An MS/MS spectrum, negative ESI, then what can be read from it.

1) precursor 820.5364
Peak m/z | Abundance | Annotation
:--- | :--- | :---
59.0135 | 847 | C2H3O2-
71.0137 | 942 | C3H3O2-
89.0244 | 1562 | C3H5O3-
101.0246 | 1006 | C4H5O3-
113.0247 | 534 | C5H5O3-
119.0352 | 967 | C4H7O4-
179.0563 | 335 | C6H11O6-
279.2336 | 329 | C18H31O2-
322.2756 | 544 | C20H36NO2-
586.4854 | 520 | 
604.4946 | 299 | C37H66NO5-
766.5488 | 1338 | C43H76NO10- loss of H3ClO
784.5578 | 414 | C43H78NO11- loss of HCl
820.5346 | 10000 | C43H79ClNO11- (precursor)
Assignment: Tentatively the lipid HexCer 37:3;O5 (C43H79NO11, [M+Cl]-). Estimated probability 0.51.
